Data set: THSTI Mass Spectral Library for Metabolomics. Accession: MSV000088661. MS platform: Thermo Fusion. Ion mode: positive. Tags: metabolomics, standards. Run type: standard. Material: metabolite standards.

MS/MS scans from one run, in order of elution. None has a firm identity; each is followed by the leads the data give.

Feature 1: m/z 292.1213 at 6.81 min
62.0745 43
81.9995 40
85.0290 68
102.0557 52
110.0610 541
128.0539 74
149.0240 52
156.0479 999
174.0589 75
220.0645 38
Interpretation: Unassigned.

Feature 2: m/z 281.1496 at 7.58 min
84.0815 101 C5H10N+
91.0545 999 C7H7+
Interpretation: Likely formula C14H20N2O4 ([M+H]+, ion C14H21N2O4+). Estimated probability 0.74.
Ranked candidates for C14H20N2O4 [M+H]+: Z-Lys-OH, NCCCCC(NC(=O)OCc1ccccc1)C(=O)O: 0.42; N6-(Benzyloxycarbonyl)-lysine(ZLys), NC(CCCCNC(=O)OCc1ccccc1)C(=O)O: 0.10; CN(C(=O)OCc1ccccc1)C(CCCN)C(=O)O: 0.05; none of these: 0.43

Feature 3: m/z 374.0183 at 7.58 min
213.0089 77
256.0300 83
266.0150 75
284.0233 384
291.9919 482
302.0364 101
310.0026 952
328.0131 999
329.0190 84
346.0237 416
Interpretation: Mass differences fit CO to 346.0237, CH2O2 to 328.0131, CH2O2 + H2O to 310.0026. Ranked ion formulas (unconfirmed): C13H12NO10S+ (70% of fragment height).
